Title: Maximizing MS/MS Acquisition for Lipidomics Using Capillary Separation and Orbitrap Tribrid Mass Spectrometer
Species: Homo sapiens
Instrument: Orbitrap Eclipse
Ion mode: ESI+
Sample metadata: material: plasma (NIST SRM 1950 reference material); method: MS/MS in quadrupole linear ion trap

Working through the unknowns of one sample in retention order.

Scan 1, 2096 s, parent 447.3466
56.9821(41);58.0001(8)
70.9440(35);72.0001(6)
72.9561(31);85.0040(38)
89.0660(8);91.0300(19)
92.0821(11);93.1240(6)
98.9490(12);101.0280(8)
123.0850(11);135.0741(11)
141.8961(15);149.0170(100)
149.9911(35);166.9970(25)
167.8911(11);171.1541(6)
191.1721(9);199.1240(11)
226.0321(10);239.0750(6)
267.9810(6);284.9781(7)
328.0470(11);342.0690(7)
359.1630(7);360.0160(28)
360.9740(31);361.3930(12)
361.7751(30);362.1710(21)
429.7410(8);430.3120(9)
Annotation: Best ion formula, uncertain: C28H47O4+. Much of the strong signal is not assigned to this ion.

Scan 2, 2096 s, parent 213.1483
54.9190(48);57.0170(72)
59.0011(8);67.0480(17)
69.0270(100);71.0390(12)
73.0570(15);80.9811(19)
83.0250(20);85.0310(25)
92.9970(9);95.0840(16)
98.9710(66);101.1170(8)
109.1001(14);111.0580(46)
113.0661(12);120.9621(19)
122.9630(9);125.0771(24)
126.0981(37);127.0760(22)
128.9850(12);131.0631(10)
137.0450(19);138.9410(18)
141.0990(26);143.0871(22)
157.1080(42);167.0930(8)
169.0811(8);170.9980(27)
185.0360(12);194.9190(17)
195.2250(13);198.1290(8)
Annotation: Not annotated.

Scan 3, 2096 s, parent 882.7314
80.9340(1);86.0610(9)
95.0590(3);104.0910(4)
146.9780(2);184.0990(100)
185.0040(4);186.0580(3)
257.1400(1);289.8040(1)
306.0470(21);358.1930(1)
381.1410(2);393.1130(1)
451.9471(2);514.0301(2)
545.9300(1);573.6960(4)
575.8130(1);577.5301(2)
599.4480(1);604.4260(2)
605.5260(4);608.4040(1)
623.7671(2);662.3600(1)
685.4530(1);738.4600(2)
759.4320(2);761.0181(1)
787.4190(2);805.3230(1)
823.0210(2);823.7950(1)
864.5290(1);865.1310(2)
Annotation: Best ion formula, uncertain: C52H101NO7P+. This scan alone may not settle the call. Much of the strong signal is not assigned to this ion.

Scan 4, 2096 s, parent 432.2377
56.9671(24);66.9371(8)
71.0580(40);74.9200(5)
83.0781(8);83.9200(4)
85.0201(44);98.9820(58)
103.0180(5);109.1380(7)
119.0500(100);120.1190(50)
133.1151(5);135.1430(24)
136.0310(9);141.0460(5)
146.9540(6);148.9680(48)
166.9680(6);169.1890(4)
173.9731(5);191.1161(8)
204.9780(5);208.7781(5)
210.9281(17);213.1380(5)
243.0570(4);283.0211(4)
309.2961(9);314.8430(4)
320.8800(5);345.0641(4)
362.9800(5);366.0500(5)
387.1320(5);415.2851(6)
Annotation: Best ion formula, uncertain: C24H34NO6+. This scan alone may not settle the call. Much of the strong signal is not assigned to this ion.

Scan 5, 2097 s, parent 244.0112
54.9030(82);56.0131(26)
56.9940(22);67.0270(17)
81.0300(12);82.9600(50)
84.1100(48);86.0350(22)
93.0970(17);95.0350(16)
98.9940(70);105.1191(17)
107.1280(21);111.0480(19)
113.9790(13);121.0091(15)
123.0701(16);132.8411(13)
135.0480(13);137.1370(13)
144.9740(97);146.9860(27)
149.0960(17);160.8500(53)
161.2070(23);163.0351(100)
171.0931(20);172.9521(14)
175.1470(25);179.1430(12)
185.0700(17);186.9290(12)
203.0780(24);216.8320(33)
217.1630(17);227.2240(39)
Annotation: Unassigned.

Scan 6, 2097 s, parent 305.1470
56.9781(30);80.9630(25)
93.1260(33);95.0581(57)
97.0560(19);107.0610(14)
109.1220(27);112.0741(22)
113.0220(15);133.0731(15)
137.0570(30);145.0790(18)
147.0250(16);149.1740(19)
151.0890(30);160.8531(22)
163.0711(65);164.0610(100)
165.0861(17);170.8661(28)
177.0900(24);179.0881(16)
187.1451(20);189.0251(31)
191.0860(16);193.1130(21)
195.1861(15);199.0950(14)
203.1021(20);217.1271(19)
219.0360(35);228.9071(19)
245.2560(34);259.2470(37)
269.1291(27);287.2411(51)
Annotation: Best ion formula, uncertain: C14H22N2NaO4+. Another ion of the same compound would help confirm this.

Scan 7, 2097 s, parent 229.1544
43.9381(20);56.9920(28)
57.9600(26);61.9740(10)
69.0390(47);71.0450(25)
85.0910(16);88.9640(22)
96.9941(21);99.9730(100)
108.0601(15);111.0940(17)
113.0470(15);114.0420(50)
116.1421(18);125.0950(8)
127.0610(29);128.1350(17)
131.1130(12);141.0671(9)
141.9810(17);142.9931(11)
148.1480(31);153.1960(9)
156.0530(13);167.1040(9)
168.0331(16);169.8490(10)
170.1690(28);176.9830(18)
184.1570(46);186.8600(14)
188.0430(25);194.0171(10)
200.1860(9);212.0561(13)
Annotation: Best ion formula, uncertain: C11H21N2O3+. This scan alone may not settle the call. Much of the strong signal is not assigned to this ion.

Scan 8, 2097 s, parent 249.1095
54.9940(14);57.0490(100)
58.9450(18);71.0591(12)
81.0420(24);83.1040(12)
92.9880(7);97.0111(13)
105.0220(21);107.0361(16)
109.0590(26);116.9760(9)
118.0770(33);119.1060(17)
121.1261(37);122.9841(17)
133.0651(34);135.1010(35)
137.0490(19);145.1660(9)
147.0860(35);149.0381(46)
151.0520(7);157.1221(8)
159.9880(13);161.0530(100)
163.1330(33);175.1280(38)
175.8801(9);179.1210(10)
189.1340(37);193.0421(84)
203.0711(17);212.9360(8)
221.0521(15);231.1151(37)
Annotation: Best ion formula, uncertain: C12H18NaO4+. Much of the strong signal is not assigned to this ion.

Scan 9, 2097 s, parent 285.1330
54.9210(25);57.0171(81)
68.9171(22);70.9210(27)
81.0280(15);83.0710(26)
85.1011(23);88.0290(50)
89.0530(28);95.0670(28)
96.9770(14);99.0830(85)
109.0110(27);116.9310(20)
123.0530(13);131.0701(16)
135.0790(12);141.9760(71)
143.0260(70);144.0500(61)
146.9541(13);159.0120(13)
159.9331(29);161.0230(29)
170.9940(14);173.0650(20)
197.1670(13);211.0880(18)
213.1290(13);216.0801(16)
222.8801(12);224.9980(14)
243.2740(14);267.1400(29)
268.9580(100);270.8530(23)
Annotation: No confident match or formula.

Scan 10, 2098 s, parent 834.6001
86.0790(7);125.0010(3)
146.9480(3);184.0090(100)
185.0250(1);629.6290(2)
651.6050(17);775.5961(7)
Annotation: Best ion formula, uncertain: C48H85NO8P+. This scan alone may not settle the call.

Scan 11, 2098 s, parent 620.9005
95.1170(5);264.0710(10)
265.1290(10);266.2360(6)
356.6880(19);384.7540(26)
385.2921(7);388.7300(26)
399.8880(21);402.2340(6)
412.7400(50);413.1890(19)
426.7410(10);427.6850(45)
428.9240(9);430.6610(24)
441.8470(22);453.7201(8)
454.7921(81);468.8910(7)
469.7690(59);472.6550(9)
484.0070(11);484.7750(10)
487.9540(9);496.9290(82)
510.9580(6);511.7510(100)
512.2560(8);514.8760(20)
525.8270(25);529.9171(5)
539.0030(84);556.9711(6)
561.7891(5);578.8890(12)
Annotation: Reads as inorganic or metal-containing ion. Estimated probability 0.65.

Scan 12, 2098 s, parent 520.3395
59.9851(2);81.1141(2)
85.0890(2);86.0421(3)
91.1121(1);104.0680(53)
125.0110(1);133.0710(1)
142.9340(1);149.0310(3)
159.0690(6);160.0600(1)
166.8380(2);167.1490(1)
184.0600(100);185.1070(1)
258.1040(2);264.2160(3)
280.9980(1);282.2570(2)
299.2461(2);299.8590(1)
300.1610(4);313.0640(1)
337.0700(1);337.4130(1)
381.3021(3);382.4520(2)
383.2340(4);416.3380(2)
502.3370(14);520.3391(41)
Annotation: Likely formula C26H50NO7P ([M+H]+, ion C26H51NO7P+). Class: Glycerophospholipids. This scan alone may not settle the call. Estimated probability 0.79.
Fragment ions: 520.3391: C26H51NO7P+ precursor; 184.0600: C8H10NO4+

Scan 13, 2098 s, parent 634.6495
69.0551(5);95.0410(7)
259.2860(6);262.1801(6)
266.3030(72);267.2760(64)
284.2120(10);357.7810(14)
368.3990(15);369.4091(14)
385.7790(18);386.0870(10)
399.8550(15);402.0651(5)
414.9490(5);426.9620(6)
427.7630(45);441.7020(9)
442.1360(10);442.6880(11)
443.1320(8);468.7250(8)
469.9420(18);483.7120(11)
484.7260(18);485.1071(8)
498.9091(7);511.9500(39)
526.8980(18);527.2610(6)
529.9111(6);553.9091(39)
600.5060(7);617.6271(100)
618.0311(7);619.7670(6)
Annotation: Best ion formula, uncertain: C42H84NO2+. Much of the strong signal is not assigned to this ion.

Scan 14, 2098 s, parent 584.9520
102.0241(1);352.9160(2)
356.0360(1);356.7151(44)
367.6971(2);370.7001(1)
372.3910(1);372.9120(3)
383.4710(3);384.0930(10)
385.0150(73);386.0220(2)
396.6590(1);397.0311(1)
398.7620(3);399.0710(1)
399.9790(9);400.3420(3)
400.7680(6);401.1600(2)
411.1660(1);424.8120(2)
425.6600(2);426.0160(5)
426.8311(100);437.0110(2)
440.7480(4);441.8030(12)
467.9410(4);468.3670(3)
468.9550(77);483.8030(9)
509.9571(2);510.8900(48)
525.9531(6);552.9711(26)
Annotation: Reads as inorganic or metal-containing ion. Estimated probability 0.65.

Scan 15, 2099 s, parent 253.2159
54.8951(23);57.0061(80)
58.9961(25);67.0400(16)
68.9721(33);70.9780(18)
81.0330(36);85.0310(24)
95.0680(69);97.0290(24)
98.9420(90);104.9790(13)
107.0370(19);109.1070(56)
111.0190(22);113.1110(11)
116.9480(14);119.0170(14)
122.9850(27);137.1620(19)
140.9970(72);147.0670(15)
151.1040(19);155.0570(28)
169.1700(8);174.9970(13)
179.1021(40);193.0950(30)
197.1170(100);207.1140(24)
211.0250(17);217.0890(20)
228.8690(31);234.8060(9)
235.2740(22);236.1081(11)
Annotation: No annotation.

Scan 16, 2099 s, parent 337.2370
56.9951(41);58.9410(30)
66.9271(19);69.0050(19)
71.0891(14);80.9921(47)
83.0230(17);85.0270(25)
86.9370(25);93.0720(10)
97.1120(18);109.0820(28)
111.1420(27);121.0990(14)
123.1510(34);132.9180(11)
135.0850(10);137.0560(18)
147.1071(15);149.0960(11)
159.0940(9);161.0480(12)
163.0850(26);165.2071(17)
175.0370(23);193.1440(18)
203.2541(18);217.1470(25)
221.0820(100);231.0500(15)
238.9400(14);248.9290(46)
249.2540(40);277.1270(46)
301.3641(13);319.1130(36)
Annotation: Best ion formula, uncertain: C20H33O4+. Much of the strong signal is not assigned to this ion.
